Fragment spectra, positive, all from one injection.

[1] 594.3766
86.096:98[C5H12N+] 125.000:69[C2H6O4P+] 184.074:999[C5H15NO4P+] 594.377:318[precursor]
ID: Probably PC 21:1;O, C29H56NO9P, as [M+H]+. Retention 282 s. Collision energy 35.

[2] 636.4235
86.096:83[C5H12N+] 125.000:74[C2H6O4P+] 184.074:999[C5H15NO4P+] 636.423:300[precursor]
ID: Ion C32H63NO9P+, likely [M+H]+ of C32H62NO9P; structure open. Likely class: Glycerophospholipids. Retention 278 s. Collision energy 35.

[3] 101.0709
56.049:146[C3H6N+ (CH3NO lost)] 57.070:141 58.065:149[C3H8N+ (HNCO lost)] 59.060:237[C2H7N2+ (C2H2O lost)] 60.044:54[C2H6NO+ (C2H3N lost)] 66.055:18 67.054:19 71.060:33[C3H7N2+ (CH2O lost)] 72.044:28[C3H6NO+ (CH3N lost)] 74.096:31 83.060:134[C4H7N2+ (H2O lost)] 84.044:258[C4H6NO+ (NH3 lost)] 84.081:81 86.084:28 101.071:999[precursor]
ID: Ion C4H9N2O+, likely [M+H]+ of C4H8N2O; structure open. The spectrum may be mixed. Retention 297 s. Collision energy 35.

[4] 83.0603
50.712:46 56.049:109[C3H6N+ (HCN lost)] 63.266:20 71.798:23 83.060:999[precursor]
ID: Ion C4H7N2+, likely [M+H]+ of C4H6N2; structure open. A better scan would help confirm this. Retention 290 s. Collision energy 35.
Candidates for C4H6N2 [M+H]+, with the chance of each: Fomepizole, Cc1cn[nH]c1, p=37%; 1-Methylimidazole, Cn1ccnc1, p=13%; 4-methylimidazole, Cc1cnc[nH]1, p=5%; none of these, p=45%

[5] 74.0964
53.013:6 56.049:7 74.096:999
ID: Composition C4H12N+; not identified further. Possibly formed in the source. Retention 280 s. Collision energy 35.

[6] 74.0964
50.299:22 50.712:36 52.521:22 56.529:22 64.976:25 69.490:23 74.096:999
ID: Best ion formula, uncertain: C4H12N+. A better scan would help confirm this. Retention 292 s. Collision energy 35.

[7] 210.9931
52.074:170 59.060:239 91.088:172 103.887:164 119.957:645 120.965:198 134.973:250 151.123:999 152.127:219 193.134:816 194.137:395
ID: Likely inorganic or metal-containing ion. A better scan would help confirm this. Retention 297 s. Collision energy 35.

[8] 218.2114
55.034:31 55.054:64[C4H7+] 58.065:38[C3H8N+] 86.096:65[C5H12N+] 100.112:294[C6H14N+] 104.999:27 116.107:45[C6H14NO+] 116.976:41 128.143:26[C8H18N+ (C4H10O2 lost)] 134.986:185 135.926:33 142.159:263[C9H20N+ (C3H8O2 lost)] 146.154:194[C8H20NO+ (C4H8O lost)] 153.937:30 153.981:40 157.077:25 158.002:36 158.154:440[C9H20NO+ (C3H8O lost)] 159.970:53 176.089:26 176.997:213 180.076:26 187.893:25 188.857:28 200.201:32[C12H26NO+ (H2O lost)] 218.212:999[precursor]
ID: Ion C12H28NO2+, likely [M+H]+ of C12H27NO2; structure open. Retention 283 s. Collision energy 35.
Candidates for C12H27NO2 [M+H]+, with the chance of each: 4-[butyl(3-hydroxybutyl)amino]butan-2-ol, CCCCN(CCC(C)O)CCC(C)O, p=33%; none of these, p=67%

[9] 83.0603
54.005:17 56.049:71[C3H6N+ (HCN lost)] 59.348:19 64.631:19 83.060:999[precursor]
ID: Ion C4H7N2+, likely [M+H]+ of C4H6N2; structure open. Likely class: Azoles. A better scan would help confirm this. Retention 300 s. Collision energy 35.
Candidates for C4H6N2 [M+H]+, with the chance of each: Fomepizole, Cc1cn[nH]c1, p=47%; 4-methylimidazole, Cc1cnc[nH]1, p=5%; N-methylpyrazole, Cn1cccn1, p=3%; none of these, p=45%

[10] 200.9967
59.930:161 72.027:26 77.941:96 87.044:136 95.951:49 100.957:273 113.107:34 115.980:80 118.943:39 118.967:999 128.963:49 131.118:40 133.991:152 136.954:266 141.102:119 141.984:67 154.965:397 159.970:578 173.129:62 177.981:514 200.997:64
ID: Likely inorganic or metal-containing ion. Retention 300 s. Collision energy 35.

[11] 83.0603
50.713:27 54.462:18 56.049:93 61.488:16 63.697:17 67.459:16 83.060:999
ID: Composition C4H7N2+; not identified further. A better scan would help confirm this. Retention 276 s. Collision energy 35.

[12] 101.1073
55.054:20[C4H7+ (CH6N2 lost)] 56.049:137[C3H6N+ (C2H7N lost)] 57.070:153[C4H9+ (CH4N2 lost)] 58.065:137[C3H8N+ (C2H5N lost)] 59.060:230[C2H7N2+ (C3H6 lost)] 60.044:86 68.004:18 70.065:21[C4H8N+ (CH5N lost)] 71.060:32[C3H7N2+ (C2H6 lost)] 72.044:24 73.076:33[C3H9N2+ (C2H4 lost)] 74.097:23[C4H12N+ (HCN lost)] 83.060:151 84.044:245 84.081:86[C5H10N+ (NH3 lost)] 99.092:35 101.107:999[precursor]
ID: Ion C5H13N2+, likely [M+H]+ of C5H12N2; structure open. The spectrum may be mixed. Retention 296 s. Collision energy 35.
Candidates for C5H12N2 [M+H]+, with the chance of each: N-Methylpiperazine, CN1CCNCC1, p=11%; 1,4-Diazacycloheptane, C1CNCCNC1, p=8%; 2-methylpiperazine, CC1CNCCN1, p=4%; none of these, p=77%

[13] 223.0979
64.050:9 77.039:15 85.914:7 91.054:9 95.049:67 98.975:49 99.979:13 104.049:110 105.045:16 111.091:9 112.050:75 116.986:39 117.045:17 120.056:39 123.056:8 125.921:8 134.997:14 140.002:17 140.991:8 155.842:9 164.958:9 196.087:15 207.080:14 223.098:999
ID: The ion at 112.050 would be the monomer if this is a proton-bound dimer. Neutral losses: HCN to 196.087. Small ions: 117.045 C7H5N2+, 111.091 C6H11N2+, 105.045 C6H5N2+, 104.049 C7H6N+, 95.049 C6H7O+, 91.054 C7H7+, 77.039 C6H5+. No formula scored well. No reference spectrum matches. Retention 279 s. Collision energy 35.

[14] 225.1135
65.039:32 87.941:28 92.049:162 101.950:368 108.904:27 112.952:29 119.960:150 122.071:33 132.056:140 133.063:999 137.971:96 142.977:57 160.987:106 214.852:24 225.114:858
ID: Small ions: 132.056 C7H6N3+, 92.049 C6H6N+. No formula scored well. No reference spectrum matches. Retention 283 s. Collision energy 35.

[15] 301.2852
57.070:31 59.060:40[C2H7N2+] 71.086:21 95.085:33 109.101:22 183.175:25 240.233:999[C15H30NO+ (C2H7NO lost)] 301.286:120[precursor]
ID: Tentatively lauramidopropyl dimethylamine oxide, CCCCCCCCCCCC(=O)NCCC[N+](C)(C)[O-] or a related isomer (C17H36N2O2, [M+H]+). Likely class: Fatty Acyls. Retention 283 s. Collision energy 35.
Candidates for C17H36N2O2 [M+H]+, with the chance of each: lauramidopropyl dimethylamine oxide, CCCCCCCCCCCC(=O)NCCC[N+](C)(C)[O-], p=45%; none of these, p=55%

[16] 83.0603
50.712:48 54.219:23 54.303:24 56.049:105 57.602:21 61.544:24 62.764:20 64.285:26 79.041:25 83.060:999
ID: Composition C4H7N2+; not identified further. A better scan would help confirm this. Retention 286 s. Collision energy 35.

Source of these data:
Organism or sample type: Homo sapiens
Instrument: Thermo Orbitrap Fusion Lumos Tribrid
This injection: material: pre-infusion CD19 CAR-T cells; clinical group: leukemia; method: HILIC positive mode; outcome: Short term responders; sample source: CAR-T cells
Data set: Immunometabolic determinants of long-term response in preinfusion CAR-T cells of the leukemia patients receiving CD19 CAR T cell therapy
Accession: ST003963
